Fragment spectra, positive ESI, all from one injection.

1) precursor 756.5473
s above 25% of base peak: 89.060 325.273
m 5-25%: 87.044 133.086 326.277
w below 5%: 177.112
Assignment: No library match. No formula scored well. Small ions: 89.060 C4H9O2+, 87.044 C4H7O2+. Possible markers: 89.060 (polyethylene glycol unit). Elutes at 415 s.

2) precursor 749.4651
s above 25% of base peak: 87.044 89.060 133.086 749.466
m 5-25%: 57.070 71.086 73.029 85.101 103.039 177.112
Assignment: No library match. No formula scored well. Small ions: 103.039 C4H7O3+, 89.060 C4H9O2+, 87.044 C4H7O2+, 85.101 C6H13+, 73.029 C3H5O2+, 71.086 C5H11+, 57.070 C4H9+. Possible markers: 89.060 (polyethylene glycol unit). Elutes at 415 s.

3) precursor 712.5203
s above 25% of base peak: 325.273 [C20H37O3+]
m 5-25%: 87.044 [C4H7O2+] 89.060 [C4H9O2+] 133.086 326.277
w below 5%: 177.112
Assignment: C36H74NO12+; most likely C36H70O12 as [M+NH4]+. No structure assigned. Estimated probability 0.75. Elutes at 416 s.

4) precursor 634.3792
s above 25% of base peak: 81.070 [C6H9+] 89.060 [C4H9O2+] 95.085 [C7H11+] 131.085 [C10H11+] 147.117 [C11H15+] 159.117 [C12H15+] 173.132 [C13H17+] 201.164 [C15H21+] 257.226 [C19H29+] 317.247 [C21H33O2+]
Assignment: Ion formula probably C31H56NO12+. This spectrum alone may not be enough to confirm it. Estimated probability 0.55. Elutes at 416 s.

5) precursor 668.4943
s above 25% of base peak: 325.273 [C20H37O3+]
m 5-25%: 89.060 [C4H9O2+] 133.086 326.277
w below 5%: 87.044 [C4H7O2+]
Assignment: C34H70NO11+; most likely C34H66O11 as [M+NH4]+. No structure assigned. Estimated probability 0.80. Elutes at 416 s.

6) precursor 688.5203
s above 25% of base peak: 89.060 [C4H9O2+] 133.086
m 5-25%: 57.070 [C4H9+] 71.086 [C5H11+] 73.065 [C4H9O+] 85.101 [C6H13+] 87.044 [C4H7O2+] 117.091 [C6H13O2+] 177.112
Assignment: Tentatively CCCCCCCCCCCCOCCOCCOCCOCCOCCOCCOCCOCCOCCOCCOCCO or a related isomer (C34H70O12, [M+NH4]+). Estimated probability 0.57. Elutes at 416 s.
Possible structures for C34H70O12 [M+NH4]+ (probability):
  57% CCCCCCCCCCCCOCCOCCOCCOCCOCCOCCOCCOCCOCCOCCOCCO
  43% none of these

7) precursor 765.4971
s above 25% of base peak: 71.086 [C5H11+] 87.044 [C4H7O2+] 89.060 [C4H9O2+] 133.086 765.499 [C37H74NaO14+ precursor]
m 5-25%: 57.070 [C4H9+] 73.029 [C3H5O2+] 85.101 [C6H13+] 131.070 [C6H11O3+] 177.112
Assignment: C37H74NaO14+; most likely C37H74O14 as [M+Na]+. No structure assigned. Likely class: Carboxylic acids and derivatives. This ion alone may not settle the call. Estimated probability 0.83. Elutes at 417 s.

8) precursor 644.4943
s above 25% of base peak: 89.060 [C4H9O2+] 133.086
m 5-25%: 57.070 [C4H9+] 71.086 [C5H11+] 73.065 [C4H9O+] 85.101 [C6H13+] 87.044 [C4H7O2+] 117.091 [C6H13O2+] 177.112
w below 5%: 257.247 [C16H33O2+]
Assignment: Tentatively CCCCCCCCCCCCOCCOCCOCCOCCOCCOCCOCCOCCOCCOCCO or a related isomer (C32H66O11, [M+NH4]+). Estimated probability 0.54. Elutes at 417 s.
Possible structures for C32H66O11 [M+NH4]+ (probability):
  54% CCCCCCCCCCCCOCCOCCOCCOCCOCCOCCOCCOCCOCCOCCO
  46% none of these

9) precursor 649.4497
s above 25% of base peak: 649.450 [C32H66NaO11+ precursor]
m 5-25%: 71.086 [C5H11+] 73.029 [C3H5O2+] 87.044 [C4H7O2+] 89.060 [C4H9O2+] 133.086
w below 5%: 57.070 [C4H9+] 85.101 [C6H13+] 121.065 [C8H9O+] 177.112
Assignment: Ion formula probably C32H66NaO11+. This ion alone may not settle the call. Estimated probability 0.65. Elutes at 417 s.

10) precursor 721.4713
s above 25% of base peak: 87.044 [C4H7O2+] 89.060 [C4H9O2+] 133.086 283.241 [C21H31+] 721.473 [C35H70NaO13+ precursor]
m 5-25%: 57.070 [C4H9+] 71.086 [C5H11+] 81.070 [C6H9+] 93.070 [C7H9+] 95.085 [C7H11+]
Assignment: Ion formula probably C35H70NaO13+. This ion alone may not settle the call. Estimated probability 0.68. Elutes at 417 s.

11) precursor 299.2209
s above 25% of base peak: 67.055 [C5H7+] 81.070 [C6H9+] 95.086 [C7H11+] 109.101 [C8H13+ (loss of C9H18O4)]
m 5-25%: 55.055 [C4H7+] 69.070 [C5H9+] 83.086 [C6H11+] 97.101 [C7H13+] 123.117 [C9H15+ (loss of C8H16O4)] 179.179 [C13H23+ (loss of C4H8O4)]
Assignment: C17H31O4+; most likely C17H30O4 as [M+H]+. No structure assigned. Estimated probability 0.85. Elutes at 418 s.

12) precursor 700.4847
s above 25% of base peak: 143.107 [C8H15O2+] 171.138 [C10H19O2+]
m 5-25%: 57.070 [C4H9+] 71.086 [C5H11+] 87.044 [C4H7O2+] 89.060 [C4H9O2+] 133.086 241.216 [C15H29O2+]
w below 5%: 73.029 [C3H5O2+]
Assignment: Tentatively CCCCCCCC(=O)OCCOCCOCCOCCOCCOCCOCCOCCOCCOCCOC(=O)CCCCC or a related isomer (C34H66O13, [M+NH4]+). Estimated probability 0.51. Elutes at 418 s.
Possible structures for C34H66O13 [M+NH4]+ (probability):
  24% CCCCCCCC(=O)OCCOCCOCCOCCOCCOCCOCCOCCOCCOCCOC(=O)CCCCC
  16% CCCCCC(=O)OCCOCCOCCOCCOCCOCCOCCOCCOCCOCCOC(=O)C(CC)CCCC
  60% none of these

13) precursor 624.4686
s above 25% of base peak: 325.273 [C20H37O3+]
m 5-25%: 71.086 [C5H11+] 87.044 [C4H7O2+] 89.060 [C4H9O2+] 133.086 326.277
Assignment: Ion formula probably C32H66NO10+. Estimated probability 0.59. Elutes at 418 s.

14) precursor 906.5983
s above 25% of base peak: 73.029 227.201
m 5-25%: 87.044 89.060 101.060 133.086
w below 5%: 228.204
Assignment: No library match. No formula scored well. Small ions: 101.060 C5H9O2+, 89.060 C4H9O2+, 87.044 C4H7O2+, 73.029 C3H5O2+. Elutes at 419 s.

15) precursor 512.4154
s above 25% of base peak: 57.070 [C4H9+] 89.060 [C4H9O2+] 133.086
m 5-25%: 71.086 [C5H11+] 73.065 [C4H9O+] 85.101 [C6H13+] 177.112 495.389 [C26H55O8+ (loss of NH3)]
w below 5%: 117.091 [C6H13O2+] 257.247 [C16H33O2+]
Assignment: Tentatively Dodecylheptaglycol, CCCCCCCCCCCCOCCOCCOCCOCCOCCOCCOCCO or a related isomer (C26H54O8, [M+NH4]+). Estimated probability 0.54. Elutes at 419 s.
Possible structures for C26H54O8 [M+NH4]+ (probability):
  54% Dodecylheptaglycol, CCCCCCCCCCCCOCCOCCOCCOCCOCCOCCOCCO
  46% none of these

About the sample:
MS platform: Q Exactive
Study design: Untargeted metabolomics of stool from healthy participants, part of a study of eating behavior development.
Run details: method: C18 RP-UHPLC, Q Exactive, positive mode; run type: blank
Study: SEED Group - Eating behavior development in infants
Tags: Metabolomics
